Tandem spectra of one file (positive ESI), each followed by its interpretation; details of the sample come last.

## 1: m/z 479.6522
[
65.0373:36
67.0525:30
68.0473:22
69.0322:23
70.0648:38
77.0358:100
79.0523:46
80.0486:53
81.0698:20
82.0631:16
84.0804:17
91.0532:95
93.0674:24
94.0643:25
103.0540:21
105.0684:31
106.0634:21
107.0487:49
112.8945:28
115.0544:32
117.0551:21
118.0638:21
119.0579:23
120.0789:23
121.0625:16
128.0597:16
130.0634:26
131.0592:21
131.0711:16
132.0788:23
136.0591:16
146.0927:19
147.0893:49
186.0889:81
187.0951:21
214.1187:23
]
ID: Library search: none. Formula: undetermined. Low-mass fragments fit 146.0927 C5H12N3O2+, 117.0551 C5H9O3+, 115.0544 C9H7+, 103.0540 C8H7+, 84.0804 C5H10N+, 81.0698 C6H9+, 70.0648 C4H8N+. Retention time: 143 s.

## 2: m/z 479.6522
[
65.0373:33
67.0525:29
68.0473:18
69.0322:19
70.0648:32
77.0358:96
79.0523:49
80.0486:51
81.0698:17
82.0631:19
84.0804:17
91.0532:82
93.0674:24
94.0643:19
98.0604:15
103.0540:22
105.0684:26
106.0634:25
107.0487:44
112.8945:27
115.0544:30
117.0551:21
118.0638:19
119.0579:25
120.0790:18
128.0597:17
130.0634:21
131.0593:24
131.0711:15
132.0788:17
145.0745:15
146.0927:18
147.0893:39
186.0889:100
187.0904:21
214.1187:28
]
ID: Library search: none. Formula: undetermined. Low-mass fragments fit 146.0927 C5H12N3O2+, 117.0551 C5H9O3+, 115.0544 C9H7+, 103.0540 C8H7+, 98.0604 C5H8NO+, 84.0804 C5H10N+, 81.0698 C6H9+, 70.0648 C4H8N+. Retention time: 142 s.

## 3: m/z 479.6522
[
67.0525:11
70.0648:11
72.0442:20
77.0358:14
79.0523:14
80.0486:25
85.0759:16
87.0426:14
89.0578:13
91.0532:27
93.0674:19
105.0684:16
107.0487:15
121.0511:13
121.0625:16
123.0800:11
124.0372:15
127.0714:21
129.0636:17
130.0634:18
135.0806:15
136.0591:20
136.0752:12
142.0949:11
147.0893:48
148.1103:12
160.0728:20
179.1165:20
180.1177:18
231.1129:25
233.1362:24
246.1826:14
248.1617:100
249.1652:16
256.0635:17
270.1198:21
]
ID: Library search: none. Formula: undetermined. Low-mass fragments fit 135.0806 C9H11O+, 121.0511 C5H5N4+, 85.0759 C4H9N2+, 72.0442 C3H6NO+, 70.0648 C4H8N+. Retention time: 142 s.

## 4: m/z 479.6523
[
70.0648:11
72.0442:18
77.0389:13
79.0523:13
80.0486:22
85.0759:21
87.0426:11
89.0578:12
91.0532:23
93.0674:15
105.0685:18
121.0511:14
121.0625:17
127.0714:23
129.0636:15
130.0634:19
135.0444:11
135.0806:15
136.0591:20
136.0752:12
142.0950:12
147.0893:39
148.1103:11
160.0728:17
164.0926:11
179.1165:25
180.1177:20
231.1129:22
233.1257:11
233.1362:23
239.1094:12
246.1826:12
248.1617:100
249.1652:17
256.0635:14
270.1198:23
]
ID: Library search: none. Formula: undetermined. Low-mass fragments fit 135.0806 C9H11O+, 121.0511 C5H5N4+, 85.0759 C4H9N2+, 77.0389 C6H5+, 72.0442 C3H6NO+, 70.0648 C4H8N+. Retention time: 142 s.

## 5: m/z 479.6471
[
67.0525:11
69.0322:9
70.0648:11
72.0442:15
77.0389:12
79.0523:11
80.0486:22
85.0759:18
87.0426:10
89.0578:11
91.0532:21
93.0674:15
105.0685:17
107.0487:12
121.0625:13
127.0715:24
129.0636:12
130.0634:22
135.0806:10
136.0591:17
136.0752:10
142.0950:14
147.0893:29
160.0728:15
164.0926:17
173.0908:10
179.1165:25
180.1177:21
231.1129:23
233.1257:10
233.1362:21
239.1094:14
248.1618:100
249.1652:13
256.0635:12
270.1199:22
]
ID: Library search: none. Formula: undetermined. Low-mass fragments fit 135.0806 C9H11O+, 85.0759 C4H9N2+, 77.0389 C6H5+, 72.0442 C3H6NO+, 70.0648 C4H8N+. Retention time: 141 s.

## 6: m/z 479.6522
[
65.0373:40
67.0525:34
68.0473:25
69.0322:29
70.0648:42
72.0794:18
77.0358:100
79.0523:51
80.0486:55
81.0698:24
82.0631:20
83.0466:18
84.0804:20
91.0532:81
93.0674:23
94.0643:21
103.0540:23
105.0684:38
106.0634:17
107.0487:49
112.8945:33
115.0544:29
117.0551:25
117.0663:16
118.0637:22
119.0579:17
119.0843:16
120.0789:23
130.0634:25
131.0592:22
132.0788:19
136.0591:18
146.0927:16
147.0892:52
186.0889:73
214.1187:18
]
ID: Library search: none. Formula: undetermined. Low-mass fragments fit 146.0927 C5H12N3O2+, 117.0663 C4H9N2O2+, 117.0551 C5H9O3+, 115.0544 C9H7+, 103.0540 C8H7+, 84.0804 C5H10N+, 81.0698 C6H9+, 70.0648 C4H8N+. Retention time: 144 s.

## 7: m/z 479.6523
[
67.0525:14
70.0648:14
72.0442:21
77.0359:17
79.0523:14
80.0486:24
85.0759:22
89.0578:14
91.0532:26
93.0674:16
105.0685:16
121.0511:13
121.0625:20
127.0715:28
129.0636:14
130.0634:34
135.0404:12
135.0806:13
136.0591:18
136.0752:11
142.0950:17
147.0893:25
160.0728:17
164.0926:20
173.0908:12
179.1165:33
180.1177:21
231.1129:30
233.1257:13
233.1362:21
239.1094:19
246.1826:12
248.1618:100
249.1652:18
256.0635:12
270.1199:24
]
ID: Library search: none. Formula: undetermined. Low-mass fragments fit 135.0806 C9H11O+, 121.0511 C5H5N4+, 85.0759 C4H9N2+, 72.0442 C3H6NO+, 70.0648 C4H8N+. Retention time: 141 s.

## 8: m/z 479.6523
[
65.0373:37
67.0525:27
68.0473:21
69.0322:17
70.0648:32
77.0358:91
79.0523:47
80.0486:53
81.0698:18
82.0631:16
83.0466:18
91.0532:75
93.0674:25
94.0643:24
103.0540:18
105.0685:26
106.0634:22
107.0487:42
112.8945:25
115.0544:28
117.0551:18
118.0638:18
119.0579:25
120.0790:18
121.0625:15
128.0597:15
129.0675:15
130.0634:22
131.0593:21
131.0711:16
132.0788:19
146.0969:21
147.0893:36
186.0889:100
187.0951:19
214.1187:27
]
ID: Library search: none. Formula: undetermined. Low-mass fragments fit 146.0969 C10H12N+, 117.0551 C5H9O3+, 115.0544 C9H7+, 103.0540 C8H7+, 81.0698 C6H9+, 70.0648 C4H8N+. Retention time: 142 s.

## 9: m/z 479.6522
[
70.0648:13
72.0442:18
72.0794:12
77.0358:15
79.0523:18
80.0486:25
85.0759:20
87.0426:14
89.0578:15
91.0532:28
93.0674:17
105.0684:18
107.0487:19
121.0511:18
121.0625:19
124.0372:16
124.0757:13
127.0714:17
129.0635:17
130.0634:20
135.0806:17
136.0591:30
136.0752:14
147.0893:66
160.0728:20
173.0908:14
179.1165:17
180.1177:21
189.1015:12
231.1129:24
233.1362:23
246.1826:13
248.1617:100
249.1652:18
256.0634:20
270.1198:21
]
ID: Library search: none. Formula: undetermined. Low-mass fragments fit 135.0806 C9H11O+, 124.0757 C7H10NO+, 121.0511 C5H5N4+, 85.0759 C4H9N2+, 72.0442 C3H6NO+, 70.0648 C4H8N+. Retention time: 143 s.

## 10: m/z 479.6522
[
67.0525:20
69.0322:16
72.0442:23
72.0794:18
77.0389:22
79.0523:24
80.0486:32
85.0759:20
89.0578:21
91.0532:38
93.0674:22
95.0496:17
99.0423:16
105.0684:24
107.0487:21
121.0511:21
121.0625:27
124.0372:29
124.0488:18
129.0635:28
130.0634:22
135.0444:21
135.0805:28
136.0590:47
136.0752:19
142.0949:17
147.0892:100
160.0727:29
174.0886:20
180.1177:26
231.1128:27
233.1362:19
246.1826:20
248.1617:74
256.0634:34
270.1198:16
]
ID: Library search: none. Formula: undetermined. Low-mass fragments fit 135.0805 C9H11O+, 121.0511 C5H5N4+, 95.0496 C6H7O+, 85.0759 C4H9N2+, 77.0389 C6H5+, 72.0442 C3H6NO+. Retention time: 144 s.

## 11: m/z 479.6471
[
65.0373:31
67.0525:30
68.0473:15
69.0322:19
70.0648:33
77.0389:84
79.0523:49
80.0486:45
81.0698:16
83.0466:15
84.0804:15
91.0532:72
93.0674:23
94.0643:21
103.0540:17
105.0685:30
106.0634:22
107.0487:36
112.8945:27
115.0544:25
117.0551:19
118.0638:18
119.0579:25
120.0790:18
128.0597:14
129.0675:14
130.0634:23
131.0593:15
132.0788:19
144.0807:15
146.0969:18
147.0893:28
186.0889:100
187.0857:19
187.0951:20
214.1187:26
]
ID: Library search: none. Formula: undetermined. Low-mass fragments fit 146.0969 C10H12N+, 144.0807 C10H10N+, 117.0551 C5H9O3+, 115.0544 C9H7+, 103.0540 C8H7+, 84.0804 C5H10N+, 81.0698 C6H9+, 77.0389 C6H5+, 70.0648 C4H8N+. Retention time: 141 s.

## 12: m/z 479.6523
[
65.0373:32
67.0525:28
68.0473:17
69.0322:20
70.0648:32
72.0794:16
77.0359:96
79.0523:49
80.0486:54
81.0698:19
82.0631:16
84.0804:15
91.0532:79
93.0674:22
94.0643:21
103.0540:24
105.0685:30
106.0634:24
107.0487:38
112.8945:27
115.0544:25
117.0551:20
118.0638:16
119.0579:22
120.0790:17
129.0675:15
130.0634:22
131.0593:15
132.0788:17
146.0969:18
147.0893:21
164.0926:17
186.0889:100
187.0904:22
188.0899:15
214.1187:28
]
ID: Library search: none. Formula: undetermined. Low-mass fragments fit 146.0969 C10H12N+, 117.0551 C5H9O3+, 115.0544 C9H7+, 103.0540 C8H7+, 84.0804 C5H10N+, 81.0698 C6H9+, 70.0648 C4H8N+. Retention time: 141 s.

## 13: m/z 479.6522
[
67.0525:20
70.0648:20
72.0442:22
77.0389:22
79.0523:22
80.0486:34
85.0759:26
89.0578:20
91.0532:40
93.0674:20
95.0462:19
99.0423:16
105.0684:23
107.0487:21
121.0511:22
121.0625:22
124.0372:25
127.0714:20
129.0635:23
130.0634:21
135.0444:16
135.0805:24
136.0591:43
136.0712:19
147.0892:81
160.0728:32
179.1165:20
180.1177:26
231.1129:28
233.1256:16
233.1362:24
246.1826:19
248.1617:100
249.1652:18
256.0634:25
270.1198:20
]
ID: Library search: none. Formula: undetermined. Low-mass fragments fit 135.0805 C9H11O+, 121.0511 C5H5N4+, 85.0759 C4H9N2+, 77.0389 C6H5+, 72.0442 C3H6NO+, 70.0648 C4H8N+. Retention time: 143 s.

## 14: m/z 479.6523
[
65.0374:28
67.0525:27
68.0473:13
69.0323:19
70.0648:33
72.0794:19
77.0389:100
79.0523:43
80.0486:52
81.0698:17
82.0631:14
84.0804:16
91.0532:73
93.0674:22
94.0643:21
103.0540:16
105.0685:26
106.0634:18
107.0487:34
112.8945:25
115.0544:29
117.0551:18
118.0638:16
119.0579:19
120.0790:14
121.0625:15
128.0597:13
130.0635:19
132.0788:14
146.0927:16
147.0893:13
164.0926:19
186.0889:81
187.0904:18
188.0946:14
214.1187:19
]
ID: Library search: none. Formula: undetermined. Low-mass fragments fit 146.0927 C5H12N3O2+, 117.0551 C5H9O3+, 115.0544 C9H7+, 103.0540 C8H7+, 84.0804 C5H10N+, 81.0698 C6H9+, 77.0389 C6H5+, 70.0648 C4H8N+. Retention time: 140 s.

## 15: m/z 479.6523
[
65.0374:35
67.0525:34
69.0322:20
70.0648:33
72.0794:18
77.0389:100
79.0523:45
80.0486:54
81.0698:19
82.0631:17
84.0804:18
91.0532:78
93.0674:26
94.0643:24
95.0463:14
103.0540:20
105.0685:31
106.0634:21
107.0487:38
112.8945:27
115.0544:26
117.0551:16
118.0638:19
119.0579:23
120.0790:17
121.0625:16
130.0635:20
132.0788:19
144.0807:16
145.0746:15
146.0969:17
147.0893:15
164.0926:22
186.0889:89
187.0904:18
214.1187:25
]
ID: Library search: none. Formula: undetermined. Low-mass fragments fit 146.0969 C10H12N+, 144.0807 C10H10N+, 117.0551 C5H9O3+, 115.0544 C9H7+, 103.0540 C8H7+, 84.0804 C5H10N+, 81.0698 C6H9+, 77.0389 C6H5+, 70.0648 C4H8N+. Retention time: 140 s.

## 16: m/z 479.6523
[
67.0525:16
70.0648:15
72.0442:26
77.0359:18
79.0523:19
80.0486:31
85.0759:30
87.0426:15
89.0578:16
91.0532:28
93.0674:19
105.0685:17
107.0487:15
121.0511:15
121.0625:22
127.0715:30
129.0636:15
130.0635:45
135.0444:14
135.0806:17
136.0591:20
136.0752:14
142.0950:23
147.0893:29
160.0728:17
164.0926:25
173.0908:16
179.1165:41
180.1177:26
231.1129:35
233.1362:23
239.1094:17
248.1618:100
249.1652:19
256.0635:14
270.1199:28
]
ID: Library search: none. Formula: undetermined. Low-mass fragments fit 135.0806 C9H11O+, 121.0511 C5H5N4+, 85.0759 C4H9N2+, 72.0442 C3H6NO+, 70.0648 C4H8N+. Retention time: 140 s.

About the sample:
Source given for the study: Water
Preparation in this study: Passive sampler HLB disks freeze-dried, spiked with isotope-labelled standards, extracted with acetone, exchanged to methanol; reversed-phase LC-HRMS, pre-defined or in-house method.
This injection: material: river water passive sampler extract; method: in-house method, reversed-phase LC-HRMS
